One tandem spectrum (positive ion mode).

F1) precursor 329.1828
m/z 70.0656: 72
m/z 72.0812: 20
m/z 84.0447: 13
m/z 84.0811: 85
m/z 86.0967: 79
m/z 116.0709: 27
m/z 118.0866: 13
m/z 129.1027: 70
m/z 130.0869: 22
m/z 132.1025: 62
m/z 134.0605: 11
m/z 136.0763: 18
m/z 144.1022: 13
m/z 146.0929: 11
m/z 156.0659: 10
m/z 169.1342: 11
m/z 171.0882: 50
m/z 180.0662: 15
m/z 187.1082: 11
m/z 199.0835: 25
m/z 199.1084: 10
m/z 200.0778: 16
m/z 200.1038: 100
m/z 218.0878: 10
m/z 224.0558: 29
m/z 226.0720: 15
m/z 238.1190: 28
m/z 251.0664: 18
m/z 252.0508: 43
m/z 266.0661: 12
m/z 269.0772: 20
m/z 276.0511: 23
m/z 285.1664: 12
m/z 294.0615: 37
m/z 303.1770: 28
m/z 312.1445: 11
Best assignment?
Tentative composition C14H25N4O5+. Another ion of the same compound would help confirm this. Eluted at 0.4 min.
Annotated peaks: 70.0656: C4H8N+; 72.0812: C4H10N+; 84.0447: C4H6NO+; 84.0811: C5H10N+; 86.0967: C5H12N+; 116.0709: C5H10NO2+; 118.0866: C5H12NO2+; 129.1027: C6H13N2O+; 130.0869: C6H12NO2+; 132.1025: C6H14NO2+; 134.0605: C8H8NO+; 136.0763: C8H10NO+; 144.1022: C7H14NO2+; 146.0929: C5H12N3O2+; 156.0659: C7H10NO3+; 169.1342: C9H17N2O+; 171.0882: C6H11N4O2+; 180.0662: C9H10NO3+; 187.1082: C8H15N2O3+; 199.0835: C7H11N4O3+; 199.1084: C9H15N2O3+; 200.1038: C8H14N3O3+; 226.0720: C10H12NO5+; 238.1190: C11H16N3O3+ (loss of C3H9NO2)

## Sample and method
Sample origin: Homo sapiens
Mass spectrometer: Q Exactive
Treatment: vegan diet
Method: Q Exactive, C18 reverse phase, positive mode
Material: feces
Extract: methanol-water (1:1)
Material form: aqueous
Study: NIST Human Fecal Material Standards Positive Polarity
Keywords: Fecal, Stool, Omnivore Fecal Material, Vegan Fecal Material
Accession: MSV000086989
